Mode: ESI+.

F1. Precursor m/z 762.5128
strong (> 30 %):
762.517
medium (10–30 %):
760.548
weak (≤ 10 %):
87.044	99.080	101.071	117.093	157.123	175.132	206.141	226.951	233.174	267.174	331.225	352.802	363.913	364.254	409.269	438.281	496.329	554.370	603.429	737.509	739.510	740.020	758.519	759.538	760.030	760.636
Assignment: Small ions: 157.123 C9H17O2+, 101.071 C4H9N2O+, 87.044 C4H7O2+. No confident formula. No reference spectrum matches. RT = 556 s

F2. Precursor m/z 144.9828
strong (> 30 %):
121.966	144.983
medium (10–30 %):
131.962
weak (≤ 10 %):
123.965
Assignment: Reads as inorganic or metal-containing ion. (p = 0.80). RT = 563 s

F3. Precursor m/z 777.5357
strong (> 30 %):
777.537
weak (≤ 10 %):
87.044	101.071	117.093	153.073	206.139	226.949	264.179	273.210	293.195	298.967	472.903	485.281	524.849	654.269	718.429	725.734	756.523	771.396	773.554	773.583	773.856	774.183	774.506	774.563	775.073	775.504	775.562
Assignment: Small ions: 101.071 C4H9N2O+, 87.044 C4H7O2+. No confident formula. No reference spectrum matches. RT = 554 s

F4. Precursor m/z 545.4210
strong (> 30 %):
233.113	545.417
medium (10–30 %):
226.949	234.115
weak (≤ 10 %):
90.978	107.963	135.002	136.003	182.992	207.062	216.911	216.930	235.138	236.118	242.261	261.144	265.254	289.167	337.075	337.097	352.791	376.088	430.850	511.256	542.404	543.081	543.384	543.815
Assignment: Best ion formula, uncertain: C34H57O5+. A better scan would help confirm this. RT = 554 s

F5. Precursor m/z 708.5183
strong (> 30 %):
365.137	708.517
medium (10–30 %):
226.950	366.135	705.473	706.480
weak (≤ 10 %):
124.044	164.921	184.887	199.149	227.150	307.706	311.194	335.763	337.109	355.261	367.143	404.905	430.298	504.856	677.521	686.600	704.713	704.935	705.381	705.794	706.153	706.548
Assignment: Composition C42H71NNaO6+; not identified further. Another ion of the same compound would help confirm this. RT = 555 s

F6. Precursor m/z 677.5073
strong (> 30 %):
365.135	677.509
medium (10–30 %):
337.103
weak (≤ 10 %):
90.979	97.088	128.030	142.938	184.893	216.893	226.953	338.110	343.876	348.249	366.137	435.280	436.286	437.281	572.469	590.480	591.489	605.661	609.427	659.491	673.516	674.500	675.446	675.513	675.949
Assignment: Best ion formula, uncertain: C37H70N2NaO7+. RT = 561 s

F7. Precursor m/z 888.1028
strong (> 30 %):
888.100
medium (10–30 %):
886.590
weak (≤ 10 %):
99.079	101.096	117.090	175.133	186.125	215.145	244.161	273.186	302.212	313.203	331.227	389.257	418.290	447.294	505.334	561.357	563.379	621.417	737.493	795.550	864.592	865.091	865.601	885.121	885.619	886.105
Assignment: No confident formula. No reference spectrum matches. RT = 560 s

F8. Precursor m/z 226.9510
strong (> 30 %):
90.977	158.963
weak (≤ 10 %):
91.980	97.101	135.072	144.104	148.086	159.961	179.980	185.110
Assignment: Reads as inorganic or metal-containing ion. (p = 0.80). RT = 556 s

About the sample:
Organism or sample type: Homo sapiens
Instrument: maXis
Study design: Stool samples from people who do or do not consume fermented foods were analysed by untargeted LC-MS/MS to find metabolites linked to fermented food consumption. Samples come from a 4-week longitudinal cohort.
Material: feces
Study: Danone fermentation study
